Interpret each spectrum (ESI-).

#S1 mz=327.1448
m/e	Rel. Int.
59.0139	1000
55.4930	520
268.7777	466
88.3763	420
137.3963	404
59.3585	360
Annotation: Tentative composition C16H23O7-. This scan alone may not settle the call. The spectrum may be mixed. Retention time: 1.3 min. CE 30.

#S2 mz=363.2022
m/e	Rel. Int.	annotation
59.0139	1000	C2H3O2-
129.0562	775	C6H9O3-
126.2662	293
239.3204	288
57.0840	278
Annotation: Tentative composition C17H31O8-. Confidence 0.65. The spectrum may be mixed. Retention time: 1.4 min. CE 30.

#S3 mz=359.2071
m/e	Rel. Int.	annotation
59.0138	1000	C2H3O2-
299.0262	442
300.0264	32
249.7878	32
Annotation: Tentative composition C18H31O7-. This scan alone may not settle the call. Confidence 0.86. The spectrum may be mixed. Retention time: 1.3 min. CE 30.

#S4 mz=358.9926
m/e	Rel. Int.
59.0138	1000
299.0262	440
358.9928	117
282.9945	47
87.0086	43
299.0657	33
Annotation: Candidate ion formulas, none certain: C13H12ClN2O4S2-, score 0.20. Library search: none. The spectrum may be mixed. Retention time: 1.4 min. CE 30.

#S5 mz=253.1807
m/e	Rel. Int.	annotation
209.1550	1000	C13H21O2- loss of C2H4O
253.1840	516
171.1029	209	C9H15O3- loss of C6H10
Annotation: Likely formula C15H26O3 ([M-H]-, ion C15H25O3-). Confidence 0.81. The spectrum may be mixed. Retention time: 1.3 min. CE 30.

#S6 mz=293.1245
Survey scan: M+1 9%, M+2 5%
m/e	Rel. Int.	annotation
59.0140	1000	C2H3O2-
233.1035	825	C10H17O6- loss of C2H4O2
217.0719	36
Annotation: Tentative composition C12H21O8-. Another ion of the same compound would help confirm this. Confidence 0.82. Retention time: 1.4 min. CE 30.

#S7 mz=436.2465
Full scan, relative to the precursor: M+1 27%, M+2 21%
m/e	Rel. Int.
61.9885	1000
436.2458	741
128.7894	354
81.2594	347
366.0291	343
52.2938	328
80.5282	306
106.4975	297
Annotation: Tentative composition C20H39NO7P-. This scan alone may not settle the call. Much of the strong signal is not assigned to this ion. Retention time: 1.4 min. CE 30.

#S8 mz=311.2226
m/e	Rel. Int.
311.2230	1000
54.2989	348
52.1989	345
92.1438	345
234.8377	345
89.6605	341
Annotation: Tentative composition C18H31O4-. This scan alone may not settle the call. The spectrum may be mixed. Retention time: 1.4 min. CE 30.

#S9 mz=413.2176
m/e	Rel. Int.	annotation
59.0138	1000	C2H3O2-
85.0297	495	C4H5O2-
133.0656	363	C9H9O-
217.9777	162
172.1534	151
55.9777	145
Annotation: Tentative composition C21H33O8-. Confidence 0.57. The spectrum may be mixed. Retention time: 1.4 min. CE 30.

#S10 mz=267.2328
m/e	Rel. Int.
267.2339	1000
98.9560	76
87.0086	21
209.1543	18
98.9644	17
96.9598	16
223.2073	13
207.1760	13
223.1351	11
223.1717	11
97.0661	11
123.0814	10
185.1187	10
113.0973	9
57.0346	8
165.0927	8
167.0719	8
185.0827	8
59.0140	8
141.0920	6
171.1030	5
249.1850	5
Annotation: The ion is C17H31O2-. This scan alone may not settle the call. The spectrum may be mixed. Retention time: 1.4 min. CE 30.

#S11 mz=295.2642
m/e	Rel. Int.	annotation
59.0138	1000	C2H3O2-
235.1013	645
295.2654	275	C19H35O2- (precursor)
60.0172	59
234.1066	56
61.0180	31
Annotation: Tentative composition C19H35O2-. This scan alone may not settle the call. Confidence 0.78. The spectrum may be mixed. Retention time: 1.3 min. CE 30.

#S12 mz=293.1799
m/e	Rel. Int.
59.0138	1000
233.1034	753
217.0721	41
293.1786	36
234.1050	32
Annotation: Reads as magnesium adduct ion (MgC16H29OS-). Confidence 0.56. The spectrum may be mixed. Retention time: 1.3 min. CE 30.

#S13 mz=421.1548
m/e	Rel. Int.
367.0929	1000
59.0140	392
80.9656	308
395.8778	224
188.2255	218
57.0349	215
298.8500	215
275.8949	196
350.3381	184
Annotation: Formula: undetermined. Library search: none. The spectrum may be mixed. Retention time: 1.3 min. CE 30.

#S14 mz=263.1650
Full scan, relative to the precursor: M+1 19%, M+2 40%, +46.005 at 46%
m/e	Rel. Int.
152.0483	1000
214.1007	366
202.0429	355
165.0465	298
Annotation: Tentative composition C16H23O3-. Retention time: 1.4 min. CE 30.

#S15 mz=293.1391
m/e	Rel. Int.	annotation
59.0138	1000	C2H3O2-
233.1035	767
293.1383	52	C16H21O5- (precursor)
217.0720	36
234.1048	35
Annotation: Tentative composition C16H21O5-. Confidence 0.54. The spectrum may be mixed. Retention time: 1.4 min. CE 30.

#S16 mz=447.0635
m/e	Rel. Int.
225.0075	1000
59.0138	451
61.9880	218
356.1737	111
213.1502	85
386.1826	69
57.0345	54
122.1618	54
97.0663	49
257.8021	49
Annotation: Formula: undetermined. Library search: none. The spectrum may be mixed. Retention time: 1.3 min. CE 30.

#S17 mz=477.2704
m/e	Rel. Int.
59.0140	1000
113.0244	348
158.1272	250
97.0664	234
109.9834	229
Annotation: Candidate ion formulas, none certain: C23H41O10-, score 0.44. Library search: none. The spectrum may be mixed. Retention time: 1.4 min. CE 30.

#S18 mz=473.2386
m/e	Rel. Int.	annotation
59.0138	1000	C2H3O2-
Annotation: Tentative composition C23H37O10-. Another ion of the same compound would help confirm this. Confidence 0.80. The spectrum may be mixed. Retention time: 1.4 min. CE 30.

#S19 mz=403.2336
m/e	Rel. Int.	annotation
59.0140	1000	C2H3O2-
67.9086	203
81.6913	197
102.9321	195
315.5851	188
Annotation: Tentative composition C20H35O8-. Confidence 0.70. The spectrum may be mixed. Retention time: 1.3 min. CE 30.

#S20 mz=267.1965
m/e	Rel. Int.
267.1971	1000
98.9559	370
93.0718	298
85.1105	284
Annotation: Tentative composition C16H27O3-. Another ion of the same compound would help confirm this. The spectrum may be mixed. Retention time: 1.3 min. CE 30.

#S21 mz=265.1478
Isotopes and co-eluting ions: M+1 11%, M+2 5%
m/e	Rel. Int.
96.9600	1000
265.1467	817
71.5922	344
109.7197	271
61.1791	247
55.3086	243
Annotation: The ion is C12H25O4S-. This scan alone may not settle the call. Retention time: 1.3 min. CE 30.

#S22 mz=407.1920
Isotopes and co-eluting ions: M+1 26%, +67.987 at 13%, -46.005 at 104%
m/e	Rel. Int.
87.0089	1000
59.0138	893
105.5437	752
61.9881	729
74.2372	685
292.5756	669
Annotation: The ion is C18H31O10-. This scan alone may not settle the call. Much of the strong signal is not assigned to this ion. Retention time: 1.4 min. CE 30.

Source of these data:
Source: Caenorhabditis elegans
Acquired on: Thermo Orbitrap ID-X Tribrid
Preparation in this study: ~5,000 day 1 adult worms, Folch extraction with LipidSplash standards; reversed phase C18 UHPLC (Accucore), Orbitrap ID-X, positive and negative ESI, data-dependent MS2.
Genotype: osm-8(dr170) mutant
Method: negative mode lipidomics, C18
Material: whole worms (day 1 adults)
Time: day 1 adult
Medium: NGM plates with OP50, 51 mM NaCl
Project: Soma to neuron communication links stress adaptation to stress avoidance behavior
